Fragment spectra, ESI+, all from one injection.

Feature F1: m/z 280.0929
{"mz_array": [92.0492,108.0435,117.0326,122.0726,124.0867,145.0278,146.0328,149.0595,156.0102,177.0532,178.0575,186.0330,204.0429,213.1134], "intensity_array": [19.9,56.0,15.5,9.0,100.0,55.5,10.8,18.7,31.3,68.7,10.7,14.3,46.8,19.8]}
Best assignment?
Tentative formulas, best first: C12H14N3O5+ (62% of fragment height). If right, neutral C12H13N3O5, [M+H]+. If C12H14N3O5+: main product ions: 149.0595 C9H9O2+, 145.0278 C9H5O2+, 124.0867 C6H10N3+, 117.0326 C8H5O+, 108.0435 C6H6NO+, 92.0492 C6H6N+. Eluted at 3.0 min.

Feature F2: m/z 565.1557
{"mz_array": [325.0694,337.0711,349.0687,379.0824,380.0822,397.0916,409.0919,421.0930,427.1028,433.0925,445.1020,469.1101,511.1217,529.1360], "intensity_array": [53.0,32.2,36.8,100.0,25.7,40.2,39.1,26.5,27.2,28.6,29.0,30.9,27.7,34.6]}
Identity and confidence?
The ion is C26H29O14+. Eluted at 3.5 min.

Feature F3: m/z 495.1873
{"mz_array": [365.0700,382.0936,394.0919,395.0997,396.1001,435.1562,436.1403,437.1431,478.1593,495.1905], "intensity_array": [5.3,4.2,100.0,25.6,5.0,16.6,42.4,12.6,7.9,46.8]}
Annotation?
Tentative formulas, best first: C25H27N4O7+ (88% of fragment height). If right, neutral C25H26N4O7, [M+H]+. If C25H27N4O7+: fragments: 478.1593 C25H24N3O7+, 436.1403 C24H22NO7+, 435.1562 C24H23N2O6+, 394.0919 C21H16NO7+. Eluted at 4.1 min.

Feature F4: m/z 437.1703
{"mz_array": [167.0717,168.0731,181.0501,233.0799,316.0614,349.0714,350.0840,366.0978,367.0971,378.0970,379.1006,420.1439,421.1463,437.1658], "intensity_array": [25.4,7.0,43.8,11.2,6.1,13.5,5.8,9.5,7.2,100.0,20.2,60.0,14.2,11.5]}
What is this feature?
Precursor loses NH3 to 420.1439, C3H9N to 378.0970. Eluted at 4.2 min.

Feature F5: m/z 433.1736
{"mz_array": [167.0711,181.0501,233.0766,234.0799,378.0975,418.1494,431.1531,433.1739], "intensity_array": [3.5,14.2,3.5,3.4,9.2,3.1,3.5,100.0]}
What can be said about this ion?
Ion formula probably C23H26N2NaO5+. Eluted at 4.2 min.
Peak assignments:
- 433.1739 precursor
- 418.1494 C22H23N2NaO5+•
- 181.0501 C9H9O4+
- 167.0711 C10H10NNa+•

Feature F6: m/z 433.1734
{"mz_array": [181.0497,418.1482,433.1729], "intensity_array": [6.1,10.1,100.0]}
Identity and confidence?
Ion formula probably C23H26N2NaO5+. A better scan would help confirm this. Eluted at 4.3 min.
Peak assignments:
- 433.1729 precursor
- 418.1482 C22H23N2NaO5+•
- 181.0497 C9H9O4+

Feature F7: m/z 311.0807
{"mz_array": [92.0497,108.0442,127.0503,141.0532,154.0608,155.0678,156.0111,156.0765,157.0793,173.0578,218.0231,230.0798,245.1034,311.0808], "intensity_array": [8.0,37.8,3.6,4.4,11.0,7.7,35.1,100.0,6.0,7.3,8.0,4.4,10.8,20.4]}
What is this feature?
[M+H]+ of C12H14N4O4S, probably Sulfadimethoxine, COc1cc(NS(=O)(=O)c2ccc(N)cc2)nc(OC)n1. Eluted at 4.3 min.
Peak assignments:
- 311.0808 precursor
- 245.1034 C12H13N4O2+ (loss of H2O2S)
- 218.0231 C6H8N3O4S+ from *S(=O)(=O)Nc1cc(OC)nc(OC)n1
- 156.0765 C6H10N3O2+ from *Nc1cc(OC)nc(OC)n1
- 156.0111 C6H6NO2S+ from *S(=O)(=O)c1ccc(N)cc1
- 154.0608 C6H8N3O2+ from *Nc1cc(OC)nc(OC)n1
- 108.0442 C6H6NO+
- 92.0497 C6H6N+ from *c1ccc(N)cc1
Ranked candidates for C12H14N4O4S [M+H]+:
- Sulfadimethoxine, COc1cc(NS(=O)(=O)c2ccc(N)cc2)nc(OC)n1: 0.79
- sulphamoprine, COc1cc(OC)nc(NS(=O)(=O)c2ccc(N)cc2)n1: 0.09
- Sulfadoxine, COc1ncnc(NS(=O)(=O)c2ccc(N)cc2)c1OC: 0.05
- none of these: 0.07

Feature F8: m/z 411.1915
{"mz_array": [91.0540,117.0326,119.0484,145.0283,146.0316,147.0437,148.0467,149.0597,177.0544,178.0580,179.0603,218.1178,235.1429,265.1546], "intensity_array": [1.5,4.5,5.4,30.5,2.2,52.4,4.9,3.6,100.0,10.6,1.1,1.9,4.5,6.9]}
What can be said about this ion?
[M+H]+ of C23H26N2O5, probably COc1cc(C=CC(=O)NCCCCNC(=O)C=Cc2ccc(O)cc2)ccc1O. Eluted at 4.4 min.
Peak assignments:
- 265.1546 C14H21N2O3+
- 235.1429 C13H19N2O2+ from *NCCCCNC(=O)C=Cc1ccc(O)cc1
- 177.0544 C10H9O3+ feruloyl acylium
- 147.0437 C9H7O2+ coumaroyl acylium
- 145.0283 C9H5O2+
- 119.0484 C8H7O+ from *C=Cc1ccc(O)cc1
- 117.0326 C8H5O+
Ranked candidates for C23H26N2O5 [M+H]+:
- COc1cc(C=CC(=O)NCCCCNC(=O)C=Cc2ccc(O)cc2)ccc1O: 0.72
- Coumaroyl feruloylputrescine, COc1cc(C=CC(=O)N(CCCCN)C(=O)C=Cc2ccc(O)cc2)ccc1O: 0.04
- none of these: 0.24

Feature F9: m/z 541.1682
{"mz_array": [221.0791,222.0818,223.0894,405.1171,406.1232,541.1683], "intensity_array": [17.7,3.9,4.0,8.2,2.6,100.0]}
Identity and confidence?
The ion is C26H30NaO11+. Eluted at 4.9 min.

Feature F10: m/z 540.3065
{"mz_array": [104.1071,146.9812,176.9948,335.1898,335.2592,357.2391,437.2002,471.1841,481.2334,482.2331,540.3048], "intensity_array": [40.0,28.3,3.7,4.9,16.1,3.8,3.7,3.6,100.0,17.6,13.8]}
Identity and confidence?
C26H48NNaO7P+; most likely C26H48NO7P as [M+Na]+. No structure assigned. Eluted at 6.5 min.
Peak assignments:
- 540.3048 precursor
- 481.2334 C23H39NaO7P+ (loss of C3H9N)
- 146.9812 C2H5NaO4P+
- 104.1071 C5H14NO+

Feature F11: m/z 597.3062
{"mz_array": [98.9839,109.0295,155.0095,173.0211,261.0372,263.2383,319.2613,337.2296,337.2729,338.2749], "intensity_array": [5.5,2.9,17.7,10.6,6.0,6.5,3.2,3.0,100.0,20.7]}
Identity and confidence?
A weak lead: LPI 18:2, C27H49O12P, [M+H]+. Eluted at 6.6 min.
Peak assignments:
- 337.2729 C21H37O3+
- 261.0372 C6H14O9P+
- 173.0211 C3H10O6P+
- 155.0095 C3H8O5P+
- 98.9839 H4O4P+

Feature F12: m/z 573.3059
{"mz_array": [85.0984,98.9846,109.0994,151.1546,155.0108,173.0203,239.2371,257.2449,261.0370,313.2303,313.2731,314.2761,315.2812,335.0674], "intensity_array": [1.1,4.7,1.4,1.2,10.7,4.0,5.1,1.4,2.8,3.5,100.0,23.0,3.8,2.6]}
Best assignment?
Likely the lipid LPI 16:0 (C25H49O12P, [M+H]+). Eluted at 6.7 min.
Peak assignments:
- 313.2731 C19H37O3+
- 239.2371 C16H31O+
- 155.0108 C3H8O5P+
- 98.9846 H4O4P+

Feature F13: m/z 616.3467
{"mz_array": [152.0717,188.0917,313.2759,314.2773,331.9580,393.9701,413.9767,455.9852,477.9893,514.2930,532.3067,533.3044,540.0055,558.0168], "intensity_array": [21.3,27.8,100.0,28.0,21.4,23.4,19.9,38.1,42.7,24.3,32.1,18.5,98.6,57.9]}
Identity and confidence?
C27H55NO12P+; most likely C27H54NO12P as [M+H]+. No structure assigned. Much of the strong signal is not assigned to this ion. Eluted at 6.8 min.

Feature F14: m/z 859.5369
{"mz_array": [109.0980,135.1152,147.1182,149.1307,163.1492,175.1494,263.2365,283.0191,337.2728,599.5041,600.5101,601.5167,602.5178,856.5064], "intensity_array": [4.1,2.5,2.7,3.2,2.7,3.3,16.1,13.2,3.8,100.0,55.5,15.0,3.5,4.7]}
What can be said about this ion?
A weak lead: PI 36:4, C45H79O13P, [M+H]+. Eluted at 8.7 min.
Peak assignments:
- 601.5167 C39H69O4+
- 600.5101 C39H68O4+•
- 599.5041 C39H67O4+
- 263.2365 C18H31O+

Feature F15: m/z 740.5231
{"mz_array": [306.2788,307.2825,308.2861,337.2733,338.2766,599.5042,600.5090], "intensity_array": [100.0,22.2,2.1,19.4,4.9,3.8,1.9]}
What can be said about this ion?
Tentatively LNAPE 18:2/N-18:2, CCCCCC=CCC=CCCCCCCCC(=O)NCCOP(=O)(O)OCC(O)COC(=O)CCCCCCCC=CCC=CCCCCC or a related isomer (C41H74NO8P, [M+H]+). Eluted at 9.1 min.
Peak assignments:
- 337.2733 C21H37O3+
- 306.2788 C20H36NO+
Ranked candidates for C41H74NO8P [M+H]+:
- LNAPE 18:2/N-18:2, CCCCCC=CCC=CCCCCCCCC(=O)NCCOP(=O)(O)OCC(O)COC(=O)CCCCCCCC=CCC=CCCCCC: 0.64
- none of these: 0.36

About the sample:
Source given for the study: food metagenome
Mass spectrometer: maXis
Study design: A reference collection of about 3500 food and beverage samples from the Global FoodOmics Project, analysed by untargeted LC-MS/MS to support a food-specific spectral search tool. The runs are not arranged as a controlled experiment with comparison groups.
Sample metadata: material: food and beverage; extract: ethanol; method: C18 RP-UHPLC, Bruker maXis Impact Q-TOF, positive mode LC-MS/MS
Data set: Global Foodomics dataset 3500
Accession: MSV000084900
